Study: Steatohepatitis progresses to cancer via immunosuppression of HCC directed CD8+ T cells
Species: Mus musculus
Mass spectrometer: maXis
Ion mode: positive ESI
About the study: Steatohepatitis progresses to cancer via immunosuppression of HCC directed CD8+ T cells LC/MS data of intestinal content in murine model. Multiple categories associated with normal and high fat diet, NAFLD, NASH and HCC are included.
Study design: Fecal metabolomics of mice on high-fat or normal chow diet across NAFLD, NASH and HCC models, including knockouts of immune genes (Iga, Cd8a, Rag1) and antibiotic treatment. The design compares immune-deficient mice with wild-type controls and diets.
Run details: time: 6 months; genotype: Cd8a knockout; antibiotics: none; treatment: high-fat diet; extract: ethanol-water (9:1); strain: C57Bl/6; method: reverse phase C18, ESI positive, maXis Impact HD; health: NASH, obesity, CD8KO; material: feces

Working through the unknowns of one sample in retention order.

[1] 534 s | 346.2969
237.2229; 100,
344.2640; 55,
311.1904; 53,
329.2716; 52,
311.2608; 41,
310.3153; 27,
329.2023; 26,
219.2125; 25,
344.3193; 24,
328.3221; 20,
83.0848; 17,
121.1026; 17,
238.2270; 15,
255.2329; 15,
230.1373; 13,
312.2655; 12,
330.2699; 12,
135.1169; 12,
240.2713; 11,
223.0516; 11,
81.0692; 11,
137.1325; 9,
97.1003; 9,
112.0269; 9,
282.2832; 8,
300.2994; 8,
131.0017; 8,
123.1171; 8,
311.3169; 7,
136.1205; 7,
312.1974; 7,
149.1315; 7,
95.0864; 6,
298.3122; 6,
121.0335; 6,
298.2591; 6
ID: Likely the lipid MG 16:1 (C19H36O4, [M+NH4]+).
Annotated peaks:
81.0692 = C6H9+
83.0848 = C6H11+
95.0864 = C7H11+
97.1003 = C7H13+
121.1026 = C9H13+
123.1171 = C9H15+
135.1169 = C10H15+
137.1325 = C10H17+
219.2125 = C16H27+
237.2229 = C16H29O+
255.2329 = C16H31O2+ loss of C3H9NO2
311.2608 = C19H35O3+ loss of H2O + NH3
329.2716 = C19H37O4+ loss of NH3

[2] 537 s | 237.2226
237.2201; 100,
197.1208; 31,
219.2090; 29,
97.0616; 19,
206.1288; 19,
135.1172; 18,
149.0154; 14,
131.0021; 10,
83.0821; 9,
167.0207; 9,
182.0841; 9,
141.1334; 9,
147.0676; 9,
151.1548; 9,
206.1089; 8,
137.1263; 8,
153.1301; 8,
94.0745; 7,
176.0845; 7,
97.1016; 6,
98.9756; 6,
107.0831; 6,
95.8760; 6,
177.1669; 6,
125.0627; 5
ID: Composition C16H29O+; not identified further.

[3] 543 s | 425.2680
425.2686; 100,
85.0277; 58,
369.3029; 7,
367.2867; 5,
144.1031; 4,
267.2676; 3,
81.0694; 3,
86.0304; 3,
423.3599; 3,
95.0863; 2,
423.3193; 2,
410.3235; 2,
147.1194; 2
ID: Tentatively the lipid LPA 17:0 (C20H41O7P, [M+H]+). A better scan would help confirm this.
Annotated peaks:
81.0694 = C6H9+
85.0277 = C4H5O2+
267.2676 = C18H35O+
425.2686 = C20H42O7P+ (precursor)

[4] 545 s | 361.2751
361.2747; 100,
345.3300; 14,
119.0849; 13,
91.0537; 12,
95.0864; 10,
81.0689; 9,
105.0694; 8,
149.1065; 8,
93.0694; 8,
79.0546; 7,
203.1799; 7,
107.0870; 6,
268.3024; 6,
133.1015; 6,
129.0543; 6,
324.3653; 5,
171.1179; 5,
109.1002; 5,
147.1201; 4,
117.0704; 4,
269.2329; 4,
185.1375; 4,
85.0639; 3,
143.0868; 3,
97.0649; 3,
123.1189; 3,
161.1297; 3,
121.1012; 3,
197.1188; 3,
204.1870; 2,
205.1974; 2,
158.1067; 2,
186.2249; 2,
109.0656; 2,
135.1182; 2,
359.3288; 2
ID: [M+H]+ of C23H36O3; a weak lead is O-Arachidonoyl Glycidol, CCCCCC=CCC=CCC=CCC=CCCCC(=O)OCC1CO1 or something close to it.
Annotated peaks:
79.0546 = C6H7+
81.0689 = C6H9+
85.0639 = C5H9O+
91.0537 = C7H7+
93.0694 = C7H9+
95.0864 = C7H11+
97.0649 = C6H9O+
105.0694 = C8H9+
109.0656 = C7H9O+
109.1002 = C8H13+
117.0704 = C9H9+
119.0849 = C9H11+
121.1012 = C9H13+
129.0543 = C6H9O3+
133.1015 = C10H13+
135.1182 = C10H15+
143.0868 = C11H11+
171.1179 = C13H15+
197.1188 = C11H17O3+
203.1799 = C15H23+
204.1870 = C15H24+•
361.2747 = C23H37O3+ (precursor)
Possible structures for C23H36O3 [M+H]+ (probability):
O-Arachidonoyl Glycidol, CCCCCC=CCC=CCC=CCC=CCCCC(=O)OCC1CO1: 0.52
something else: 0.48

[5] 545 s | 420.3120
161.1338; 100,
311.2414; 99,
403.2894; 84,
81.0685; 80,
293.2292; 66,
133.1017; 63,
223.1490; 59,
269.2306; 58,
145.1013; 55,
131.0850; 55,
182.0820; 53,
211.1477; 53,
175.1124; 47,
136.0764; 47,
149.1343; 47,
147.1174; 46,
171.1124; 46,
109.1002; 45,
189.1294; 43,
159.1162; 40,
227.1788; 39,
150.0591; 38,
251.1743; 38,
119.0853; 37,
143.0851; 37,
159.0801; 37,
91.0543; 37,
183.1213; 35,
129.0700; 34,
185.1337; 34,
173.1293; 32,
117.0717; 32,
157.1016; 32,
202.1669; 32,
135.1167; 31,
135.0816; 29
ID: Best ion formula, uncertain: C25H42NO4+.
Annotated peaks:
91.0543 = C7H7+
109.1002 = C8H13+
119.0853 = C9H11+
129.0700 = C10H9+
131.0850 = C10H11+
133.1017 = C10H13+
135.0816 = C9H11O+
135.1167 = C10H15+
136.0764 = C8H10NO+
143.0851 = C11H11+
145.1013 = C11H13+
147.1174 = C11H15+
157.1016 = C12H13+
159.0801 = C11H11O+
159.1162 = C12H15+
161.1338 = C12H17+
175.1124 = C12H15O+
182.0820 = C9H12NO3+
185.1337 = C14H17+
211.1477 = C16H19+
223.1490 = C17H19+
227.1788 = C17H23+
293.2292 = C22H29+

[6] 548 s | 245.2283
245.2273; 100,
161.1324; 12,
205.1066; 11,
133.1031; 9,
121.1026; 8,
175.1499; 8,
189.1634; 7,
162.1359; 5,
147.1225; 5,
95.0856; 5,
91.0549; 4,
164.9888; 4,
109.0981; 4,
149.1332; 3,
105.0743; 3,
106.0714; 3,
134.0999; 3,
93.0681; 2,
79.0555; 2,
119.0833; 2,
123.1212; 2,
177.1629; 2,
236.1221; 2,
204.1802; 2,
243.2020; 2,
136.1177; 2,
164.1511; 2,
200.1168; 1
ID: Best ion formula, uncertain: C18H29+. Possibly formed in the source.

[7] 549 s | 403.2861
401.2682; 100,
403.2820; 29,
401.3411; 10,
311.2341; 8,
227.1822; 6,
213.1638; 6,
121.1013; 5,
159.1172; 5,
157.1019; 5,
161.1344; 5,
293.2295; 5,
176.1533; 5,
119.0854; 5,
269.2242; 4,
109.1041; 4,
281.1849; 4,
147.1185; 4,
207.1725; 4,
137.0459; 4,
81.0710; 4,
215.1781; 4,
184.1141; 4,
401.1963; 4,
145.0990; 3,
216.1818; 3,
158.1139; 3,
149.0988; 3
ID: Best ion formula, uncertain: C25H39O4+. A better scan would help confirm this.

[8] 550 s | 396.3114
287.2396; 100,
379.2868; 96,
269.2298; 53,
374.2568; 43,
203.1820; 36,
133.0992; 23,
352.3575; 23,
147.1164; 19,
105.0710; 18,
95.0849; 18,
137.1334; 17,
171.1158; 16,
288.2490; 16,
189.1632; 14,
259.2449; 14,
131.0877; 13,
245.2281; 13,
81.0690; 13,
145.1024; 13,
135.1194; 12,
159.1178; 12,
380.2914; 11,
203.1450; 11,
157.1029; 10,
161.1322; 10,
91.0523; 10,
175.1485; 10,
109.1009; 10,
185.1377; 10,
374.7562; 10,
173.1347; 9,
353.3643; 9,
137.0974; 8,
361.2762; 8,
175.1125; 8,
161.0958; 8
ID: Tentatively the lipid MG 20:4 (C23H38O4, [M+NH4]+).
Annotated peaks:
81.0690 = C6H9+
95.0849 = C7H11+
105.0710 = C8H9+
109.1009 = C8H13+
137.0974 = C9H13O+
137.1334 = C10H17+
145.1024 = C11H13+
147.1164 = C11H15+
159.1178 = C12H15+
161.0958 = C11H13O+
161.1322 = C12H17+
175.1125 = C12H15O+
175.1485 = C13H19+
189.1632 = C14H21+
203.1450 = C14H19O+
245.2281 = C18H29+
287.2396 = C20H31O+
361.2762 = C23H37O3+ loss of H2O + NH3
379.2868 = C23H39O4+ loss of NH3

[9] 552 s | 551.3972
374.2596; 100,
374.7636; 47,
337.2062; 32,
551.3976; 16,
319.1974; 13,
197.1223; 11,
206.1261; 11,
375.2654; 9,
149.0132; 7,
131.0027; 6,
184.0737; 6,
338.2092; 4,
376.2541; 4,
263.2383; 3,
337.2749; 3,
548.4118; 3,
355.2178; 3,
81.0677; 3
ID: Best ion formula, uncertain: C31H56N2O4P+. This ion alone may not settle the call.
Annotated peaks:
184.0737 = C5H15NO4P+
551.3976 = C31H56N2O4P+ (precursor)

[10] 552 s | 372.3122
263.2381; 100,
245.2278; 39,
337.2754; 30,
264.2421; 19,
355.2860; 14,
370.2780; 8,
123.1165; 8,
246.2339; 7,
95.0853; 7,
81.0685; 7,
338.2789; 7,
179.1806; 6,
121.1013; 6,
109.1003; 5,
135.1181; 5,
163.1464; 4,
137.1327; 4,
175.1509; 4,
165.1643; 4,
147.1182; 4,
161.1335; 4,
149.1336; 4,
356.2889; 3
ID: Ion C21H42NO4+, likely [M+NH4]+ of C21H38O4; structure open.
Annotated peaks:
95.0853 = C7H11+
109.1003 = C8H13+
121.1013 = C9H13+
123.1165 = C9H15+
135.1181 = C10H15+
137.1327 = C10H17+
165.1643 = C12H21+
179.1806 = C13H23+
245.2278 = C18H29+
263.2381 = C18H31O+
337.2754 = C21H37O3+ loss of H2O + NH3
355.2860 = C21H39O4+ loss of NH3

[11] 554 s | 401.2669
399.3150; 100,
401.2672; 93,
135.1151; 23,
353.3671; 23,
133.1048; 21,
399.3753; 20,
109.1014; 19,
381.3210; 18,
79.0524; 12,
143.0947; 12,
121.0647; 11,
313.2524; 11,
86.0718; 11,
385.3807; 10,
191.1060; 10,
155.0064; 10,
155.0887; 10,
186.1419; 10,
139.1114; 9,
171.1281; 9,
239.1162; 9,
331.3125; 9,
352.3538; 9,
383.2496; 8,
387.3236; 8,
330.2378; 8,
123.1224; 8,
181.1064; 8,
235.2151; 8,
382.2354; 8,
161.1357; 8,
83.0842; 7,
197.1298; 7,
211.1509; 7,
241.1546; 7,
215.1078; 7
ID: Best ion formula, uncertain: C23H38NaO4+. A better scan would help confirm this.

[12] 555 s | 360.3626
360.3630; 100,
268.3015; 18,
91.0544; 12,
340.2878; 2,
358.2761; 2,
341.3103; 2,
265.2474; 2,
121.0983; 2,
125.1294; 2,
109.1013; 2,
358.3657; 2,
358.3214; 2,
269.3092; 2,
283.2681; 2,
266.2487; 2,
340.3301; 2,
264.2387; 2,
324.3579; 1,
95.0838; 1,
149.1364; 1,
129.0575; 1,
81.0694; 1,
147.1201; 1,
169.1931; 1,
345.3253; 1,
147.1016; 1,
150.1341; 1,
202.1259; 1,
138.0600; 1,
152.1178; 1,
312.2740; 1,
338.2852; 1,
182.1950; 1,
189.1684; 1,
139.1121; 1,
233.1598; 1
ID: [M]+ of C25H46N; a weak lead is Cetalkonium, CCCCCCCCCCCCCCCC[N+](C)(C)Cc1ccccc1 or something close to it.
Annotated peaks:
81.0694 = C6H9+
91.0544 = C7H7+
109.1013 = C8H13+
268.3015 = C18H38N+ loss of C7H8
360.3630 = C25H46N+ (precursor)
Possible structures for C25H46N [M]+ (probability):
Cetalkonium, CCCCCCCCCCCCCCCC[N+](C)(C)Cc1ccccc1: 0.58
something else: 0.42

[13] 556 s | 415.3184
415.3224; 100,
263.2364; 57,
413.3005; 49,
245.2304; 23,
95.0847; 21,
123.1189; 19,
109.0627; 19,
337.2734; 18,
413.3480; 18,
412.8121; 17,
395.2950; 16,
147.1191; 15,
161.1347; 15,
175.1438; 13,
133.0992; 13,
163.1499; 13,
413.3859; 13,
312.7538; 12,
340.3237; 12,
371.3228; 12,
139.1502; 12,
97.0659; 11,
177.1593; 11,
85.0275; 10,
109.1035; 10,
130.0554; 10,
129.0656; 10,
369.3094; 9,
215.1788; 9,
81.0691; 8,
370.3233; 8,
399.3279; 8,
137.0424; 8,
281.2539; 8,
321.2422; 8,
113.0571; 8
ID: Best ion formula, uncertain: C27H43O3+. A better scan would help confirm this.

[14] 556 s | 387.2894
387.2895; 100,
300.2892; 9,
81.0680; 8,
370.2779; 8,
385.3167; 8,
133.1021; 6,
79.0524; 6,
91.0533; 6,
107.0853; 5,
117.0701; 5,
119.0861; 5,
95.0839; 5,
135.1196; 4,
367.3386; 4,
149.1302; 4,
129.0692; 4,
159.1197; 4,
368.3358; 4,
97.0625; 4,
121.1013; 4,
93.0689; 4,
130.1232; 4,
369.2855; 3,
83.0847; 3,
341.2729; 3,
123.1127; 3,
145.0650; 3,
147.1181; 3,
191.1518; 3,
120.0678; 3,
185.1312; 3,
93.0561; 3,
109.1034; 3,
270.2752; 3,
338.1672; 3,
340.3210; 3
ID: Composition C25H39O3+; not identified further. A better scan would help confirm this.

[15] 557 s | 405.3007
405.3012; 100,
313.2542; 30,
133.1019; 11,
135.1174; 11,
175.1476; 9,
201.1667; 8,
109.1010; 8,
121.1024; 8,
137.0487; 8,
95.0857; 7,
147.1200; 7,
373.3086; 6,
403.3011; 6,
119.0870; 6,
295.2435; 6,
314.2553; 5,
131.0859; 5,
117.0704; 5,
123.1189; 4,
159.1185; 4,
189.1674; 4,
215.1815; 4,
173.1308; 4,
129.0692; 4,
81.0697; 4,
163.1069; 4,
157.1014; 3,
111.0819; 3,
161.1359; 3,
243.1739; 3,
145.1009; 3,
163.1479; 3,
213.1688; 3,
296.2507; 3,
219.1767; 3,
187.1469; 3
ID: Likely the lipid MG 22:5 (C25H40O4, [M+H]+).
Annotated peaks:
81.0697 = C6H9+
95.0857 = C7H11+
109.1010 = C8H13+
111.0819 = C7H11O+
117.0704 = C9H9+
119.0870 = C9H11+
121.1024 = C9H13+
129.0692 = C10H9+
131.0859 = C10H11+
133.1019 = C10H13+
135.1174 = C10H15+
145.1009 = C11H13+
157.1014 = C12H13+
163.1479 = C12H19+
175.1476 = C13H19+
215.1815 = C16H23+
243.1739 = C17H23O+
295.2435 = C22H31+
296.2507 = C22H32+•
313.2542 = C22H33O+ loss of C3H8O3
405.3012 = C25H41O4+ (precursor)
